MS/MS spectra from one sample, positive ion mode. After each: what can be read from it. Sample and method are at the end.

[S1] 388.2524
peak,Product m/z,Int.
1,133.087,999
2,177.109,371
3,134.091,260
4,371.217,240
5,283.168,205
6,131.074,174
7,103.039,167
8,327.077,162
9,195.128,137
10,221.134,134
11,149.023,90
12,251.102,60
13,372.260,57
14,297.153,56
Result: Ion formula probably C16H38NO9+. Retention time: 2.8 min.

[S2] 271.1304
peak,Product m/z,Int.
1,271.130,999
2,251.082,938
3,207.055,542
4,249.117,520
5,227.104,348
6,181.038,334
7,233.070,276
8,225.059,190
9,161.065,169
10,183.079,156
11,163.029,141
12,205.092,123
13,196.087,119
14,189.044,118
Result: Probably not a sample metabolite as such: calcium adduct ion, CaC9H24N2O3Na+. Confidence 0.55. Retention time: 3.1 min.

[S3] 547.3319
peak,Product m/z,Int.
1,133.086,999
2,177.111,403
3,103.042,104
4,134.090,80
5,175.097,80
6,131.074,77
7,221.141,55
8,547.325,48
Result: [M+H]+ of C24H50O13; best candidate, uncertain: dodecaethylene glycol, OCCOCCOCCOCCOCCOCCOCCOCCOCCOCCOCCOCCO. Class: Organooxygen compounds. Confidence 0.59. Retention time: 3.2 min.
Candidates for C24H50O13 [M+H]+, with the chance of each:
- dodecaethylene glycol, OCCOCCOCCOCCOCCOCCOCCOCCOCCOCCOCCOCCO: 0.59
- not listed: 0.41
Peak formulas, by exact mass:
- 547.325: precursor
- 177.111: C8H17O4+
- 175.097: C8H15O4+
- 133.086: C6H13O3+

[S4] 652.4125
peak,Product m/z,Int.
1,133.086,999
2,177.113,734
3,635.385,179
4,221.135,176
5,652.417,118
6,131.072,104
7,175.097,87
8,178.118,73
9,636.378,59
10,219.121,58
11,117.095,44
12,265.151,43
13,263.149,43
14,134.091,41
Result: [M+NH4]+ of C28H58O15; best candidate, uncertain: HO-PEG14-OH, OCCOCCOCCOCCOCCOCCOCCOCCOCCOCCOCCOCCOCCOCCO. Class: Organooxygen compounds. Confidence 0.51. Retention time: 3.3 min.
Candidates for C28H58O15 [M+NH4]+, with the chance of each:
- HO-PEG14-OH, OCCOCCOCCOCCOCCOCCOCCOCCOCCOCCOCCOCCOCCOCCO: 0.51
- not listed: 0.49
Peak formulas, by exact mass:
- 652.417: precursor
- 636.378: C27H58NO15+ (loss of CH4)
- 635.385: C28H59O15+ (loss of NH3)
- 263.149: C12H23O6+
- 219.121: C10H19O5+
- 177.113: C8H17O4+
- 175.097: C8H15O4+
- 133.086: C6H13O3+

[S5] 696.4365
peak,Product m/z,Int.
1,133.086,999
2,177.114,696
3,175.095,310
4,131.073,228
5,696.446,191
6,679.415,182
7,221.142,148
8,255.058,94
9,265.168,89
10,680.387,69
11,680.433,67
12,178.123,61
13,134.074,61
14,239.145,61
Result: Ion formula probably C30H66NO16+. Class: Organooxygen compounds. Confidence 0.83. Retention time: 3.4 min.
Peak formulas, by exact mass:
- 679.415: C30H63O16+ (loss of NH3)
- 239.145: C17H19O+
- 178.123: C11H16NO+
- 175.095: C8H15O4+
- 133.086: C6H13O3+

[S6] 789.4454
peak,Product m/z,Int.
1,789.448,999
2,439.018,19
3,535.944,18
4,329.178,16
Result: Ion formula probably C34H70NaO18+. This ion alone may not settle the call. Retention time: 3.5 min.

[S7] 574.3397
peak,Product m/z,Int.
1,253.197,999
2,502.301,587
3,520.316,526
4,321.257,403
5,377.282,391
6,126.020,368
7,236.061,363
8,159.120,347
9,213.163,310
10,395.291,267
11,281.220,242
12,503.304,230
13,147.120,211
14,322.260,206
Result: Likely CC(CCC(O)C(C)C(=O)NCCS(=O)(=O)O)C1CCC2C3C(O)CC4CC(O)CCC4(C)C3CC(O)C12C or a close isomer (C29H51NO8S, [M+H]+). Confidence 0.84. Retention time: 3.9 min.
Candidates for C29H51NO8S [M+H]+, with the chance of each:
- CC(CCC(O)C(C)C(=O)NCCS(=O)(=O)O)C1CCC2C3C(O)CC4CC(O)CCC4(C)C3CC(O)C12C: 0.26
- not listed: 0.74
Peak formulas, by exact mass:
- 502.301: C29H44NO4S+ (loss of H8O4)
- 395.291: C27H39O2+ (loss of C2H13NO6S)
- 377.282: C27H37O+ (loss of C2H15NO7S)
- 322.260: C16H36NO5+
- 213.163: C16H21+
- 159.120: C9H19S+
- 147.120: C8H19S+

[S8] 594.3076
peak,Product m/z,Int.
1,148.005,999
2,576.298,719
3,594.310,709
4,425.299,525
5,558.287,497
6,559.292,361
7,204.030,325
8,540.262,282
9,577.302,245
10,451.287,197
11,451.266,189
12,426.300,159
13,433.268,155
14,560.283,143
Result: C29H49NNaO8S+; most likely C29H49NO8S as [M+Na]+. No structure assigned. Class: Steroids and steroid derivatives. Confidence 0.88. Retention time: 4.2 min.
Peak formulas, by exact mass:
- 594.310: precursor
- 576.298: C29H47NNaO7S+ (loss of H2O)
- 148.005: C4H6NO3S+

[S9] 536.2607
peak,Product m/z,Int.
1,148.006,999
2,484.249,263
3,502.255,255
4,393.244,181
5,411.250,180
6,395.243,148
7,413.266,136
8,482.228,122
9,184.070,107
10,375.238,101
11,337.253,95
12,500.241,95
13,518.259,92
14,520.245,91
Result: Ion formula probably C26H43NNaO7S+. This scan alone may not settle the call. Confidence 0.82. Retention time: 4.3 min.
Peak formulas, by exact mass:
- 411.250: C24H36NaO4+ (loss of C2H7NO3S)
- 375.238: C19H35O7+ (loss of C7H8NNaS)
- 148.006: C4H6NO3S+

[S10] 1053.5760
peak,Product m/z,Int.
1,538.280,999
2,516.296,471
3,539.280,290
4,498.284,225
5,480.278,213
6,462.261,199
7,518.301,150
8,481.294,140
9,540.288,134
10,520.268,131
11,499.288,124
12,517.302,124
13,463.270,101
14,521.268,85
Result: Ion formula C52H90N2NaO14S2+; adduct and structure open. Retention time: 4.3 min.

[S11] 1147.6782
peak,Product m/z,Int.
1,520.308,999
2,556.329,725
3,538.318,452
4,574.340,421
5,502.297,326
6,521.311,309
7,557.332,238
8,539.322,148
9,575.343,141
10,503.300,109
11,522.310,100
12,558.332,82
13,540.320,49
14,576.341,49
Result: Ion formula C58H103N2O16S2+; adduct and structure open. Some main peaks are unassigned, so the spectrum may be mixed. Retention time: 4.4 min.

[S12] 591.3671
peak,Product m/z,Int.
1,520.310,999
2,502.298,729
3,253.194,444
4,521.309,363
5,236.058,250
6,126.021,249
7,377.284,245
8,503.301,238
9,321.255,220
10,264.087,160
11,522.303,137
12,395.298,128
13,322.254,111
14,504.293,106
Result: [M+NH4]+ of C29H51NO8S; best candidate, uncertain: CC(CCC(O)C(C)C(=O)NCCS(=O)(=O)O)C1CCC2C3C(O)CC4CC(O)CCC4(C)C3CC(O)C12C. Class: Steroids and steroid derivatives. Confidence 0.58. Retention time: 4.4 min.
Candidates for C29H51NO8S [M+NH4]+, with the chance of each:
- CC(CCC(O)C(C)C(=O)NCCS(=O)(=O)O)C1CCC2C3C(O)CC4CC(O)CCC4(C)C3CC(O)C12C: 0.58
- not listed: 0.42
Peak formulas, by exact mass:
- 521.309: C26H49O8S+ (loss of C3H6N2)
- 520.310: C29H46NO5S+ (loss of H9NO3)
- 502.298: C29H44NO4S+ (loss of H11NO4)
- 264.087: C13H14NO5+
- 253.194: C19H25+
- 236.058: C8H14NO5S+

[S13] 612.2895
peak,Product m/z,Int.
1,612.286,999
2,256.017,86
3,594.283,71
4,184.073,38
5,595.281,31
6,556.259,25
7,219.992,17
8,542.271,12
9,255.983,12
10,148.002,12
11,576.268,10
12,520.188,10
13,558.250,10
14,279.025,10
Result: Precursor loses H2O to 594.283, 2 H2O to 576.268. Retention time: 4.5 min.

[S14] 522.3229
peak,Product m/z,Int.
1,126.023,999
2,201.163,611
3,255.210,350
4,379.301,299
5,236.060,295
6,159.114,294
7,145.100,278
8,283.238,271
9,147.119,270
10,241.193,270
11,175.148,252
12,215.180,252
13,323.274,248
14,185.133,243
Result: C29H48NO5S+; most likely C29H51NO7S as [M+H-2H2O]+. No structure assigned. Class: Steroids and steroid derivatives. Confidence 0.76. Retention time: 4.8 min.
Candidates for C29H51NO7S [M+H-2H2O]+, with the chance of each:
- CC(CCC(O)C(C)C(=O)NCCS(=O)(=O)O)C1CCC2C3C(O)CC4CC(O)CCC4(C)C3CCC12C (in silico): 0.11
- not listed: 0.89
Peak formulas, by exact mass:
- 255.210: C19H27+
- 241.193: C18H25+
- 236.060: C8H14NO5S+
- 215.180: C16H23+
- 201.163: C15H21+
- 185.133: C14H17+
- 175.148: C13H19+
- 147.119: C8H19S+
- 145.100: C11H13+

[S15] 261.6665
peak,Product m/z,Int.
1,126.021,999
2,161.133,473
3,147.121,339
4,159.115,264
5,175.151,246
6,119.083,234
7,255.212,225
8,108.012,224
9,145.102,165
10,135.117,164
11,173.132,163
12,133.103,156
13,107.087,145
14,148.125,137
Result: Unknown. Retention time: 4.8 min.

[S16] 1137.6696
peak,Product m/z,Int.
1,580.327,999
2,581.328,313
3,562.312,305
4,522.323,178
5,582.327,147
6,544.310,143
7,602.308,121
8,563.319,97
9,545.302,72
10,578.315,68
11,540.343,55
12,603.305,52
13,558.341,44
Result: Ion formula probably C58H102N2NaO14S2+. Some main peaks are unassigned, so the spectrum may be mixed. Retention time: 4.9 min.

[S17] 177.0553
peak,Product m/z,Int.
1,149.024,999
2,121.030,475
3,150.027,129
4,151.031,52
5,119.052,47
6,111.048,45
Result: Ion formula probably C10H9O3+. This scan alone may not settle the call. Confidence 0.84. Retention time: 4.9 min.
Candidates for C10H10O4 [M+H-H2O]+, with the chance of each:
- Monoethyl phthalate, CCOC(=O)c1ccccc1C(=O)O: 0.43
- not listed: 0.57
Peak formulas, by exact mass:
- 149.024: C8H5O3+ (loss of C2H4)

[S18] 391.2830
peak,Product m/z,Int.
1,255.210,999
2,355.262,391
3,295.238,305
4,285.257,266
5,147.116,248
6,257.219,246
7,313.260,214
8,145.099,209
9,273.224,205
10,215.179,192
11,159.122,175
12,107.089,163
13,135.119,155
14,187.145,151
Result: Ion formula C24H39O4+; adduct and structure open. Some main peaks are unassigned, so the spectrum may be mixed. Retention time: 4.9 min.

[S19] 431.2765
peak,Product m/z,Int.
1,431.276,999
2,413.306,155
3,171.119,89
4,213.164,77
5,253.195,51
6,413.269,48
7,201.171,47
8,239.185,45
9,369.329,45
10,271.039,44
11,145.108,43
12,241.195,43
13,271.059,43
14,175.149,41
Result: Ion formula C24H40NaO5+; adduct and structure open. This scan alone may not settle the call. Retention time: 5.0 min.

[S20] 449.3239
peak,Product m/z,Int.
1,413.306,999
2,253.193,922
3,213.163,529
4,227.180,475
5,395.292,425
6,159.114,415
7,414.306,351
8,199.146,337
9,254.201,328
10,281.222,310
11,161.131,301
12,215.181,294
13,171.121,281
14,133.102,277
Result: Likely CC(CCCC(CO)C(=O)O)C1CCC2C3C(O)CC4CC(O)CCC4(C)C3CC(O)C12C or a close isomer (C27H46O6, [M+H-H2O]+). Retention time: 5.0 min.

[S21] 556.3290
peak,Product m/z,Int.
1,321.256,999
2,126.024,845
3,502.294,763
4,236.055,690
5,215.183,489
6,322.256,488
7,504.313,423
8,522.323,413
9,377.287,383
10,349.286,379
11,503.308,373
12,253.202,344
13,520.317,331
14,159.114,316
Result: C29H50NO7S+; most likely C29H49NO7S as [M+H]+. No structure assigned. Class: Steroids and steroid derivatives. Confidence 0.80. Retention time: 5.2 min.
Candidates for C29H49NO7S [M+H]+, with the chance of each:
- CC(C(=O)CCC(C)C1CCC2C3C(O)CC4CC(O)CCC4(C)C3CCC12C)C(=O)NCCS(=O)(=O)O (in silico): 0.23
- not listed: 0.77
Peak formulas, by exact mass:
- 349.286: C26H37+
- 236.055: C11H10NO5+
- 215.183: C13H27S+

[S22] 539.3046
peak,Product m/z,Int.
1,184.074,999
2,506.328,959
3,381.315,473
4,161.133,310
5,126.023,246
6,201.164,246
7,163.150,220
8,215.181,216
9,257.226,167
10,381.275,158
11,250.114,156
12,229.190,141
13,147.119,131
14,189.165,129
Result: Small ions: 161.133 C12H17+. Retention time: 5.5 min.

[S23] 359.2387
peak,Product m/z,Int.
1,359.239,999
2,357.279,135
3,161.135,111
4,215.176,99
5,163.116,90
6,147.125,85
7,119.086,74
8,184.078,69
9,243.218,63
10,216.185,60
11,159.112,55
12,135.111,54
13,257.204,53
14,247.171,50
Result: Small ions: 147.125 C5H15N4O+, 135.111 C5H15N2O2+, 119.086 C9H11+. Retention time: 5.5 min.

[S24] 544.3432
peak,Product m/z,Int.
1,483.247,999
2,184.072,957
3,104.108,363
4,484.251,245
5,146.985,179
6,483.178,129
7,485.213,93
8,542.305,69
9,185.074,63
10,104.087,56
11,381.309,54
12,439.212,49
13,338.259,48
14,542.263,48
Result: Ion formula probably C28H51NO7P+. This scan alone may not settle the call. Retention time: 5.7 min.

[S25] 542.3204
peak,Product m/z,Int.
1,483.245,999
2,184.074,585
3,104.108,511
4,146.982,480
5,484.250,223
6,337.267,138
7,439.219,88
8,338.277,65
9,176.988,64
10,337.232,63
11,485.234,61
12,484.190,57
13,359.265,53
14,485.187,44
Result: Ion formula probably C26H50NNaO7P+. Class: Glycerophospholipids. Confidence 0.70. Retention time: 5.7 min.
Peak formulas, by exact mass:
- 483.245: C23H41NaO7P+ (loss of C3H9N)
- 439.219: C21H37NaO6P+ (loss of C5H13NO)
- 337.232: C18H34NaO4+
- 146.982: C2H5NaO4P+
- 104.108: C5H14NO+

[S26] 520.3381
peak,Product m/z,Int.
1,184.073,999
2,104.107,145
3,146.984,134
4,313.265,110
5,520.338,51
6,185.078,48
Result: Tentatively the lipid LPC 18:2 (C26H50NO7P, [M+H]+). Confidence 0.53. Retention time: 5.8 min.
Peak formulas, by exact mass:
- 520.338: precursor
- 184.073: C5H15NO4P+
- 146.984: C4H4O4P+
- 104.107: C5H14NO+

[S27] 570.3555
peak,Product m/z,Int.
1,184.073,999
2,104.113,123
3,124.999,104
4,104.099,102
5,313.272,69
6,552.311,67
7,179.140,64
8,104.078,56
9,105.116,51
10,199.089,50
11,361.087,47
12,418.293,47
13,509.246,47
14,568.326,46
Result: Ion formula probably C30H53NO7P+. Class: Glycerophospholipids. Confidence 0.84. Retention time: 5.9 min.
Peak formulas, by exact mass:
- 418.293: C25H40NO4+ (loss of C5H13O3P)
- 313.272: C19H37O3+
- 184.073: C5H15NO4P+
- 124.999: C2H6O4P+

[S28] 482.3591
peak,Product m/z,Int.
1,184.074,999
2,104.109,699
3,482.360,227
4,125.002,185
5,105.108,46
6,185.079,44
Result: Ion formula C24H53NO6P+; adduct and structure open. Class: Glycerophospholipids. This scan alone may not settle the call. Confidence 0.96. Retention time: 6.0 min.

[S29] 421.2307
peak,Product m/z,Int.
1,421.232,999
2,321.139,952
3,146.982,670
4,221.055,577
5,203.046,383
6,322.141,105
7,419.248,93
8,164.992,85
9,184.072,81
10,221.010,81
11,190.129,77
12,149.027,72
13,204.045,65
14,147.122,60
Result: C18H39NaO7P+; most likely C18H39O7P as [M+Na]+. No structure assigned. Class: Organic phosphoric acids and derivatives. Confidence 0.95. Retention time: 6.2 min.
Candidates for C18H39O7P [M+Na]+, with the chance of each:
- Tri(butoxyethyl)phosphate, CCCCOCCOP(=O)(OCCOCCCC)OCCOCCCC: 0.16
- not listed: 0.84
Peak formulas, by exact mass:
- 421.232: precursor
- 221.055: C6H15NaO5P+
- 164.992: C2H7NaO5P+
- 146.982: C2H5NaO4P+

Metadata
Source given for the study: animalia
MS platform: maXis
Preparation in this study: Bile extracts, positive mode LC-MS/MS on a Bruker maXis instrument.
Method: positive mode LC-MS/MS, maXis
Material: bile
Project: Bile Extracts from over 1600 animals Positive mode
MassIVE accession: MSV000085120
